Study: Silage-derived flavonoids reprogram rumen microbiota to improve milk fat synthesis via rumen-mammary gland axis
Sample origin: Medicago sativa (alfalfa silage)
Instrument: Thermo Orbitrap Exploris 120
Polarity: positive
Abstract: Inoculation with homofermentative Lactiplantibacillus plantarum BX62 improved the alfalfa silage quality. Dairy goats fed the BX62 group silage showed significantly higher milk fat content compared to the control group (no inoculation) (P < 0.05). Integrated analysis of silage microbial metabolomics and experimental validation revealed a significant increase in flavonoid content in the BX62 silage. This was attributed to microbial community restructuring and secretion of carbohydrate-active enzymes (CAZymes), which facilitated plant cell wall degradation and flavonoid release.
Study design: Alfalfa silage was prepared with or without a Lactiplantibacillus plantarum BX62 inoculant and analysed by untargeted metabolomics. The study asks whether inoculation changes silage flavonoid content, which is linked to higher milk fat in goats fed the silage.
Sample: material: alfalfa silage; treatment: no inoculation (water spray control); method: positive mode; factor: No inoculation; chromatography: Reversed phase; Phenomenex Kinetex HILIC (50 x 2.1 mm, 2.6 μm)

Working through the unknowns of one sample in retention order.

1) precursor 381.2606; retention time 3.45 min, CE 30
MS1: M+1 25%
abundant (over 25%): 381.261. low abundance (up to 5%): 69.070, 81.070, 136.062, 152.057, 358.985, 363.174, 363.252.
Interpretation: Tentative composition C20H38NaO5+. A better scan would help confirm this.
Annotated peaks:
- 381.261: C20H38NaO5+ precursor
- 363.252: C20H36NaO4+
- 81.070: C6H9+
- 69.070: C5H9+

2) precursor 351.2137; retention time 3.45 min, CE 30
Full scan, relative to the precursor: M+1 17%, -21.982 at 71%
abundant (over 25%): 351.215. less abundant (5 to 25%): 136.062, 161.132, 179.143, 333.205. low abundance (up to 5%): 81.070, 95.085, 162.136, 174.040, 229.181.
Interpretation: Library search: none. No formula scored well. By mass alone: 161.132 C12H17+, 136.062 C5H6N5+, 95.085 C7H11+, 81.070 C6H9+. Possible markers: 136.062 (protonated adenine).

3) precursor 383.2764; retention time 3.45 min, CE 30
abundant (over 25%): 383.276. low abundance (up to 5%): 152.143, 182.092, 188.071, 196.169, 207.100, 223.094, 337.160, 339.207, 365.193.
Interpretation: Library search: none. No formula scored well. By mass alone: 152.143 C10H18N+. The spectrum may be mixed.
